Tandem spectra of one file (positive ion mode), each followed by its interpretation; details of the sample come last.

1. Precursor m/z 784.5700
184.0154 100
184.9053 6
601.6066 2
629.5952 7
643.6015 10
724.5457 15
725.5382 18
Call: A weak lead: PC 36:4, C44H80NO8P, [M+H]+. The selected precursor is its M+2 isotope peak. Retention 48.7 min.

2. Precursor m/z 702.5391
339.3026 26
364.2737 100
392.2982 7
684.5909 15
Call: Best ion formula, uncertain: C39H77NO7P+. Likely class: Glycerophospholipids. Retention 48.9 min.
Peaks:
- 339.3026: C25H39+

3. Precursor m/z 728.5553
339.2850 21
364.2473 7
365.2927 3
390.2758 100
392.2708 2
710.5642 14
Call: Probably PE O-36:3, C41H78NO7P, as [M+H]+. This scan alone may not settle the call. Retention 49.1 min.
Peaks:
- 364.2473: C21H34NO4+

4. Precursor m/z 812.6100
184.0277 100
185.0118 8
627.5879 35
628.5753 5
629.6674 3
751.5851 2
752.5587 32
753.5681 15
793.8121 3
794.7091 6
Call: A weak lead: PC 36:0, C44H88NO8P, [M+Na]+. Retention 49.3 min.
Peaks:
- 627.5879: C39H79O5+

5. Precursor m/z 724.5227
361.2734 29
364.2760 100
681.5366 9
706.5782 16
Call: Best ion formula, uncertain: C41H75NO7P+. Retention 49.3 min.

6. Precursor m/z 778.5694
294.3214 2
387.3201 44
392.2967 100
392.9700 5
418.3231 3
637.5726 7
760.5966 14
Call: Best ion formula, uncertain: C45H81NO7P+. Retention 49.4 min.

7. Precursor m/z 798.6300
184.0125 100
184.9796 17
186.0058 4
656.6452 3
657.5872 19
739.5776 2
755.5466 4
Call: Best ion formula, uncertain: C46H89NO7P+. This scan alone may not settle the call. Retention 49.5 min.

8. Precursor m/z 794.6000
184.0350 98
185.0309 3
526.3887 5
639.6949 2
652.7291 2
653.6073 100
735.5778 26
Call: C46H85NO7P+; most likely C46H84NO7P as [M+H]+. No structure assigned. Retention 49.6 min.

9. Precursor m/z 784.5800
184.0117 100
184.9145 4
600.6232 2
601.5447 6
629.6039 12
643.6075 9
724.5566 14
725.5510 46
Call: Best ion formula, uncertain: C44H83NO8P+. Likely class: Glycerophospholipids. This scan alone may not settle the call. Retention 49.7 min.

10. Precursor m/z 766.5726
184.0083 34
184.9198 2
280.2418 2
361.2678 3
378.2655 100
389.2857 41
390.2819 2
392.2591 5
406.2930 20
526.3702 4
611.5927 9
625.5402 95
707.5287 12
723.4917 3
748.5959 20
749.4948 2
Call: Best ion formula, uncertain: C44H81NO7P+. This scan alone may not settle the call. Retention 50.0 min.
Peaks:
- 406.2930: C24H40NO4+
- 625.5402: C41H71NO3+•

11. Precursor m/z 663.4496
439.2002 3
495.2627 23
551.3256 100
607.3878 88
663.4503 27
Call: Tentatively Tris(2,4-di-tert-butylphenyl)phosphate, CC(C)(C)c1ccc(OP(=O)(Oc2ccc(C(C)(C)C)cc2C(C)(C)C)Oc2ccc(C(C)(C)C)cc2C(C)(C)C)c(C(C)(C)C)c1 (C42H63O4P, [M+H]+). Likely class: Organic phosphoric acids and derivatives. Retention 50.0 min.
Peaks:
- 495.2627: C30H40O4P+
- 551.3256: C34H48O4P+
- 607.3878: C38H56O4P+ (C4H8 lost)
- 663.4503: precursor
Chance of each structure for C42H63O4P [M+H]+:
- 0.50 Tris(2,4-di-tert-butylphenyl)phosphate, CC(C)(C)c1ccc(OP(=O)(Oc2ccc(C(C)(C)C)cc2C(C)(C)C)Oc2ccc(C(C)(C)C)cc2C(C)(C)C)c(C(C)(C)C)c1
- 0.50 not listed

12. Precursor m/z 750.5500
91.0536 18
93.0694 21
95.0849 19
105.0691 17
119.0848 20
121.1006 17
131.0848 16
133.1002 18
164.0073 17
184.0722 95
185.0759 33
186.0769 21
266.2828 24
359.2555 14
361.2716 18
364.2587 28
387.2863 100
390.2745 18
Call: Low-mass fragments fit 133.1002 C10H13+, 131.0848 C10H11+, 121.1006 C9H13+, 119.0848 C9H11+, 105.0691 C8H9+, 95.0849 C7H11+, 93.0694 C7H9+, 91.0536 C7H7+. Often a marker: 91.0536 (benzyl or tropylium); isomers are possible. Retention 50.1 min.

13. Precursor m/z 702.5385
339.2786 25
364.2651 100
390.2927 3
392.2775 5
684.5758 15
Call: Best ion formula, uncertain: C39H77NO7P+. This scan alone may not settle the call. Retention 50.1 min.

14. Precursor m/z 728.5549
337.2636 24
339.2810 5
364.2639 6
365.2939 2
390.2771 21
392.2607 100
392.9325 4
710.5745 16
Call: C41H79NO7P+; most likely C41H78NO7P as [M+H]+. No structure assigned. Likely class: Glycerophospholipids. This scan alone may not settle the call. Retention 50.1 min.
Peaks:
- 390.2771: C27H36NO+

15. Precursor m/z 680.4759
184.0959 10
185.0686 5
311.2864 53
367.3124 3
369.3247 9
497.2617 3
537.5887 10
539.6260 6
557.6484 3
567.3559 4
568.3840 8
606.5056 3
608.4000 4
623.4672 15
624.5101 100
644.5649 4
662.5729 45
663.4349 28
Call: Best ion formula, uncertain: C42H67NO4P+. Another ion of the same compound would help confirm this. Much of the strong signal is not assigned to this ion. Retention 50.2 min.

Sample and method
Organism: Homo sapiens
Instrument: LTQ Orbitrap Velos
Preparation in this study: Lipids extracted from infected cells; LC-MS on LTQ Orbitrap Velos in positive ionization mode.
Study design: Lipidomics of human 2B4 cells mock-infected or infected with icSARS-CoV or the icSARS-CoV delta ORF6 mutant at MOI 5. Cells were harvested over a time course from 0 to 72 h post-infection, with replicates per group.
Sample metadata: time: 36 h post-infection; strain: 2B4; method: lipidomics, positive ionization, LTQ Orbitrap Velos; material: cells; dose: MOI 5; treatment: mock infection
Data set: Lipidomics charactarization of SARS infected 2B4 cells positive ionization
